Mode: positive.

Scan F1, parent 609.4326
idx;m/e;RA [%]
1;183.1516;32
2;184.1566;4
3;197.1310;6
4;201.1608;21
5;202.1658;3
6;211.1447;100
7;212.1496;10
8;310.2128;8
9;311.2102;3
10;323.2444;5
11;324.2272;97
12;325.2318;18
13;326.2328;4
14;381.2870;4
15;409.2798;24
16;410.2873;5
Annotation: Likely formula C31H56N6O6 ([M+H]+, ion C31H57N6O6+). Eluted at 5.9 min.
Annotated peaks: 201.1608: C10H21N2O2+ | 211.1447: C11H19N2O2+ | 409.2798: C16H37N6O6+
Structure candidates for C31H56N6O6 [M+H]+, most likely first: CCC(C)C(NC(=O)C1CCCN1)C(=O)NC(CC(C)C)C(=O)NC(C)(C)C(=O)N1CCCC1C(=O)NC(CO)C(C)C 0.13 | none of these 0.87

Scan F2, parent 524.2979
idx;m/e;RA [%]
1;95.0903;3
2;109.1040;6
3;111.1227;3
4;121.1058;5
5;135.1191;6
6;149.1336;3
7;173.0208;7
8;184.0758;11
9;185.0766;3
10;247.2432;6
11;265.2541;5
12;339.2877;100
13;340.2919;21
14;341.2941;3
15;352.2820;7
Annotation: The ion is C24H47NO9P+. This scan alone may not settle the call. Eluted at 5.9 min.

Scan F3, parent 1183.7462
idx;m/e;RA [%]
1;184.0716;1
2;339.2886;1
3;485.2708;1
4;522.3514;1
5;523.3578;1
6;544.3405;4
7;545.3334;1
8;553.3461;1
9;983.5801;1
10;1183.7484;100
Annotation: Best ion formula, uncertain: C57H100N12NaO13+. This ion alone may not settle the call. Eluted at 6.0 min.

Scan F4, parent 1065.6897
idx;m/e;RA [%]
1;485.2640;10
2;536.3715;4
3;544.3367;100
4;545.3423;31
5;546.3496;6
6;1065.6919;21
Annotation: The ion is C52H104N2NaO14P2+. Much of the strong signal is not assigned to this ion. Eluted at 6.1 min.

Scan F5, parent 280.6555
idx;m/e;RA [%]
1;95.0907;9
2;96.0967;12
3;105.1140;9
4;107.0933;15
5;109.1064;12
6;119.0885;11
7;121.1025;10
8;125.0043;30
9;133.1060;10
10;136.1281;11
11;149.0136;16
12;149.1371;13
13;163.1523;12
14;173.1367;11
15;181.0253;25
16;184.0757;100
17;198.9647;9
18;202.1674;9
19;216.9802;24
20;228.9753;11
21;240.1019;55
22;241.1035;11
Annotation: Reads as inorganic or metal-containing ion. This scan alone may not settle the call. Eluted at 6.1 min.

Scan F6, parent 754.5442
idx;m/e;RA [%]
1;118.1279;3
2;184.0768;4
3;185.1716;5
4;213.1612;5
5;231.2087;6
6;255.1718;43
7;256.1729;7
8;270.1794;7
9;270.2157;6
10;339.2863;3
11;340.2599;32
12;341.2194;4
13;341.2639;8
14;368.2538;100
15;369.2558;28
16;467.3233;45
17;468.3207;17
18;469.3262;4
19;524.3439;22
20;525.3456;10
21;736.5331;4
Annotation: [M+H]+ of C38H71N7O8; a weak lead is Hypocrin NPDG C, CCCCCCCC(=O)NC(C)(C)C(=O)NCC(=O)NC(CC(C)C)C(=O)NC(C)(C)C(=O)NCC(=O)NC(C(=O)NC(CO)CC(C)C)C(C)CC or something close to it. Class: Polypeptides. Eluted at 6.1 min.
Annotated peaks: 213.1612: C11H21N2O2+ | 231.2087: C12H27N2O2+ | 255.1718: C13H23N2O3+ | 270.1794: C8H24N5O5+ | 468.3207: C23H42N5O5+ | 736.5331: C38H70N7O7+ loss of H2O

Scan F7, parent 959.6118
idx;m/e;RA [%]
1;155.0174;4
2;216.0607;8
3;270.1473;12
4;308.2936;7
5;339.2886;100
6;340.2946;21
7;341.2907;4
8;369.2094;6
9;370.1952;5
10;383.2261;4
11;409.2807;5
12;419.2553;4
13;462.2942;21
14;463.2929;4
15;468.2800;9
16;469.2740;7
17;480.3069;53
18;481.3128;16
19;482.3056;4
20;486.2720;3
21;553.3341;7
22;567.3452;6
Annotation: The ion is C46H93N2O14P2+. Eluted at 6.1 min.

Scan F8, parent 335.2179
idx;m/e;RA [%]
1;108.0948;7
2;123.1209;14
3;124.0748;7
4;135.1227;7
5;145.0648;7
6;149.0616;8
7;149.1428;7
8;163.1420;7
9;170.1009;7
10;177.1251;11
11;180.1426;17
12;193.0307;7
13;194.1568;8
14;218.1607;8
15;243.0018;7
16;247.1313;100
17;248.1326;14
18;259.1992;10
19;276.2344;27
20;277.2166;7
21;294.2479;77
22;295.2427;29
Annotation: Tentatively the lipid FA 18:2;O2 (C18H32O4, [M+Na]+). Much of the strong signal is not assigned to this ion. Eluted at 6.2 min.

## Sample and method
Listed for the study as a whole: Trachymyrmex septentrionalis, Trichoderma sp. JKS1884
Instrument: maXis
Sample: extract: dichloromethane:methanol 2:1; treatment: untreated (dry); material: ants; time: day 2
Dataset: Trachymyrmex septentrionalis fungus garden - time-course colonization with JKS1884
